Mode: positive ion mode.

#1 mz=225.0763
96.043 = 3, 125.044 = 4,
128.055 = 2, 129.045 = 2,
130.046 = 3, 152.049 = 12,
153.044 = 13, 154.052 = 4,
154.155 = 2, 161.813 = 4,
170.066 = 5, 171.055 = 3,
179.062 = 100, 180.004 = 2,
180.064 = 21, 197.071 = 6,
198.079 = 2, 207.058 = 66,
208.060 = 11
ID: Best ion formula, uncertain: C12H9N4O+. RT = 2.8 min

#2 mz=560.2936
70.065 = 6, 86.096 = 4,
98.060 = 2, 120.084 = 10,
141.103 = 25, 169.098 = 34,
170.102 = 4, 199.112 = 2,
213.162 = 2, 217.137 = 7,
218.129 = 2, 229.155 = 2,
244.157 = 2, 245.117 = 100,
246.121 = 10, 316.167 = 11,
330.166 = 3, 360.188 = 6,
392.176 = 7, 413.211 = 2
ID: Ion C24H42N5O10+, likely [M+H]+ of C24H41N5O10; structure open. This scan alone may not settle the call. RT = 2.4 min.
Chance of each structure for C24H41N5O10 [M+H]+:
CCC(C)C(NC(=O)C(CCC(=O)O)NC(=O)C(N)C(C)O)C(=O)N1CCCC1C(=O)NC(C(=O)O)C(C)O (in silico) 0.09
CC(C)CC(NC(=O)C(CCC(=O)O)NC(=O)C(N)C(C)O)C(=O)N1CCCC1C(=O)NC(C(=O)O)C(C)O (in silico) 0.05
not listed 0.86

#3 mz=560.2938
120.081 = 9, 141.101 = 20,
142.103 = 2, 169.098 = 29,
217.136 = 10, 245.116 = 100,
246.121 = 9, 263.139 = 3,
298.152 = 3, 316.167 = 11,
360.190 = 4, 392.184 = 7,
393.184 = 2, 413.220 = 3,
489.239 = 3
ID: Ion C24H42N5O10+, likely [M+H]+ of C24H41N5O10; structure open. This scan alone may not settle the call. RT = 2.4 min.
Chance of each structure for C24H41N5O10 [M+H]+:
CCC(C)C(NC(=O)C(CCC(=O)O)NC(=O)C(N)C(C)O)C(=O)N1CCCC1C(=O)NC(C(=O)O)C(C)O (in silico) 0.10
CC(C)CC(NC(=O)C(CCC(=O)O)NC(=O)C(N)C(C)O)C(=O)N1CCCC1C(=O)NC(C(=O)O)C(C)O (in silico) 0.06
not listed 0.84

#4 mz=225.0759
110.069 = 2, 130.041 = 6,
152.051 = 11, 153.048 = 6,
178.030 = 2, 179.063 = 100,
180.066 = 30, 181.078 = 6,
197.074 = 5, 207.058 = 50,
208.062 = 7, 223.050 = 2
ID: Best ion formula, uncertain: C12H9N4O+. Some main peaks are unassigned, so the spectrum may be mixed. RT = 3.0 min

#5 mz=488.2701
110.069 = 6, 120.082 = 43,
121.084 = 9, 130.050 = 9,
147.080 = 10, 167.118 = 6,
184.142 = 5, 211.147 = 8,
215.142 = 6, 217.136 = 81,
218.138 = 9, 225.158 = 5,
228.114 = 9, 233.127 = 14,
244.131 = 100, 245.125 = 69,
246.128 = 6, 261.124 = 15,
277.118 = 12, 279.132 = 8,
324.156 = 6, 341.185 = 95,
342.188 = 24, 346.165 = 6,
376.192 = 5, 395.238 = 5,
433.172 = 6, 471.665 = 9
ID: Best ion formula, uncertain: C21H38N5O8+. This spectrum alone may not be enough to confirm it. RT = 2.4 min

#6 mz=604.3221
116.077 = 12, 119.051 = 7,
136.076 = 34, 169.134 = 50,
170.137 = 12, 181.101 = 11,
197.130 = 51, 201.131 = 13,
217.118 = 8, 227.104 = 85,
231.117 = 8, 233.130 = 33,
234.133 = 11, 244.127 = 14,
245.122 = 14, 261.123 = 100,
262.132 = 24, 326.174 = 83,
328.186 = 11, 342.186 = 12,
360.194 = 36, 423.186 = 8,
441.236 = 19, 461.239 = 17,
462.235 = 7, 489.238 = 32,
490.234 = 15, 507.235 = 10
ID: Tentatively CC(C)C(N)C(=O)N1CCCC1C(=O)NC(Cc1ccc(O)cc1)C(=O)N1CCCC1C(=O)NC(CCC(N)=O)C(=O)O or a related isomer (C29H42N6O8, [M+H]+). What was isolated is the M+1 isotope of that ion. RT = 2.3 min

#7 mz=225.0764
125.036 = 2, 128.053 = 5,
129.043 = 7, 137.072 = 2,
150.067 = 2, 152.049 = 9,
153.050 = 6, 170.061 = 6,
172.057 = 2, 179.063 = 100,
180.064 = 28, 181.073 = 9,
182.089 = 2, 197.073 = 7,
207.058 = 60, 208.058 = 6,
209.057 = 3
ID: Best ion formula, uncertain: C12H9N4O+. Some main peaks are unassigned, so the spectrum may be mixed. RT = 3.0 min

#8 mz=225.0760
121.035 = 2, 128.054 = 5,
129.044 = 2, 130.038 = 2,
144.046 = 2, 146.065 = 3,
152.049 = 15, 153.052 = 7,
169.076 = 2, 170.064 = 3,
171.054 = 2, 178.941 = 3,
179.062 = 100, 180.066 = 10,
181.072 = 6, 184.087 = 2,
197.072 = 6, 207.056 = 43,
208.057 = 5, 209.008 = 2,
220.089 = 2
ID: Best ion formula, uncertain: C12H9N4O+. RT = 3.1 min

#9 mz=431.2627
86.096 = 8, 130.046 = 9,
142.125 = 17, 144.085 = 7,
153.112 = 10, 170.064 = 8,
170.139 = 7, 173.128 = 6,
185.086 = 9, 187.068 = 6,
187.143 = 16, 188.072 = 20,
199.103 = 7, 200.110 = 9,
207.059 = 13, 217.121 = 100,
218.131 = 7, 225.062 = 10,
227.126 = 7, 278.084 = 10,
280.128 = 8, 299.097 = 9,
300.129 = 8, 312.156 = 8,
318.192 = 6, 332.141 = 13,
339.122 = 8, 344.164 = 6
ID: Best ion formula, uncertain: C18H35N6O6+. Another ion of the same compound would help confirm this. RT = 1.7 min

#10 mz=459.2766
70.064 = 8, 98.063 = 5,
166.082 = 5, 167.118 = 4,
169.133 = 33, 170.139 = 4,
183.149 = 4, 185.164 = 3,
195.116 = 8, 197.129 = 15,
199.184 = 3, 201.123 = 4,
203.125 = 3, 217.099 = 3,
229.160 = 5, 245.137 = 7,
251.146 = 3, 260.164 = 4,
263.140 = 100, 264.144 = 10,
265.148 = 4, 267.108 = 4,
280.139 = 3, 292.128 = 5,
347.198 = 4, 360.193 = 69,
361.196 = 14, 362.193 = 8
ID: Best ion formula, uncertain: C27H39O6+. This spectrum alone may not be enough to confirm it. Some main peaks are unassigned, so the spectrum may be mixed. RT = 2.5 min

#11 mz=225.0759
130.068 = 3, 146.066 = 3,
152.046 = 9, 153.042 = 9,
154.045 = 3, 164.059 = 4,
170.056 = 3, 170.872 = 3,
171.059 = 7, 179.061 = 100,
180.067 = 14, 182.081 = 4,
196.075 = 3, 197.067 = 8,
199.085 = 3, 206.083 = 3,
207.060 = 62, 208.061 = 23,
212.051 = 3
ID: Best ion formula, uncertain: C12H9N4O+. This scan alone may not settle the call. RT = 2.8 min

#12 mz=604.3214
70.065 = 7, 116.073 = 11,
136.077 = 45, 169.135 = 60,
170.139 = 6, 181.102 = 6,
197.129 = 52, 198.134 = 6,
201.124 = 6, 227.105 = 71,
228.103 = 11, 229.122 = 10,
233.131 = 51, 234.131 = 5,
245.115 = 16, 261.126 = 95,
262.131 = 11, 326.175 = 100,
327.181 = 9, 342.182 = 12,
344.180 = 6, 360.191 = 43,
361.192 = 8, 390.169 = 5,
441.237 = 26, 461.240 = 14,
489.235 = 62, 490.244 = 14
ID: Tentatively CC(C)C(N)C(=O)N1CCCC1C(=O)NC(Cc1ccc(O)cc1)C(=O)N1CCCC1C(=O)NC(CCC(N)=O)C(=O)O or a related isomer (C29H42N6O8, [M+H]+). What was isolated is the M+1 isotope of that ion. RT = 2.3 min

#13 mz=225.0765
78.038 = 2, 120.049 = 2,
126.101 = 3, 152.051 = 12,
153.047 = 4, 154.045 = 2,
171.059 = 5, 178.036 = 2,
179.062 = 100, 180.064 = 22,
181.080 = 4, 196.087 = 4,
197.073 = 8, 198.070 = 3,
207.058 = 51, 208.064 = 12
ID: Best ion formula, uncertain: C12H9N4O+. RT = 3.0 min

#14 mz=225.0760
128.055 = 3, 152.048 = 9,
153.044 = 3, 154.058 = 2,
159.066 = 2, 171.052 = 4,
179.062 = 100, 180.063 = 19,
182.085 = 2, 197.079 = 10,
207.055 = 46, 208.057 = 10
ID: Best ion formula, uncertain: C12H9N4O+. RT = 3.2 min

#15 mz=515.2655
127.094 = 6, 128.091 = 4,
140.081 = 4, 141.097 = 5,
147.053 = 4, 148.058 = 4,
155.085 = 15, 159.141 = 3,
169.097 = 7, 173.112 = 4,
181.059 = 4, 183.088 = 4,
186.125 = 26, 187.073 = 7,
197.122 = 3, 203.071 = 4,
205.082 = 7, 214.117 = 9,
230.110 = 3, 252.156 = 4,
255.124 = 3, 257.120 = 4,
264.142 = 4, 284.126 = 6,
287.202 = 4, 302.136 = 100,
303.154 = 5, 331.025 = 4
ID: Best ion formula, uncertain: C27H39N4O4S+. This scan alone may not settle the call. RT = 1.8 min.
Chance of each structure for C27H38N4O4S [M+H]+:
Cc1ncsc1-c1ccc(CNC(=O)C2CCCN2C(=O)C(NC(=O)OC(C)(C)C)C(C)(C)C)cc1 0.24
not listed 0.76

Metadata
Organism or sample type: Pseudomonas aeruginosa
Acquired on: microTOF LC
Extract: ethyl acetate/methanol
Genotype: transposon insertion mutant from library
Strain: PA14
Project: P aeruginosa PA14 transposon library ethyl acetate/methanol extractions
Tags: proteomics
